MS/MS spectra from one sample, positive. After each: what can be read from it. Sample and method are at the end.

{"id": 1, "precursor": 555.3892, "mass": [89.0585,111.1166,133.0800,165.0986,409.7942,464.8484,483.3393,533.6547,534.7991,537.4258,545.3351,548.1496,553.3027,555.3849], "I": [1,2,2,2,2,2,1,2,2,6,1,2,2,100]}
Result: Small ions: 111.1166 C8H15+, 89.0585 C4H9O2+. Possible markers: 89.0585 (polyethylene glycol unit). Retention time: 7.4 min.

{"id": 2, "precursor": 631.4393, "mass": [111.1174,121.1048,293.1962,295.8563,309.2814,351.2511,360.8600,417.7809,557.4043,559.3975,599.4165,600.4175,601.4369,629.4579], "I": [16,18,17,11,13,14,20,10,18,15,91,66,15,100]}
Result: Neutral losses: CH4O to 599.4165. Small ions: 111.1174 C8H15+. Retention time: 8.3 min.

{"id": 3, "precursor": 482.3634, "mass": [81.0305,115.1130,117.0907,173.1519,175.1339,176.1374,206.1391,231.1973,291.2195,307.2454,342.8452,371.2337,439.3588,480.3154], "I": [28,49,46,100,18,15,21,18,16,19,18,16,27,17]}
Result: Neutral losses: HNCO to 439.3588. Retention time: 8.0 min.

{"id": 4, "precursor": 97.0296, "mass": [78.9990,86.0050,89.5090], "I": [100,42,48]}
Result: Best ion formula, uncertain: C5H5O2+. A better scan would help confirm this. Retention time: 3.1 min.

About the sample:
Species: Homo sapiens
MS platform: maXis
Run details: material: facial skin swab; method: C18 reverse phase, ESI positive, maXis; clinical group: healthy; extract: ethanol-water 1:1
Dataset: Shiseido skin samples
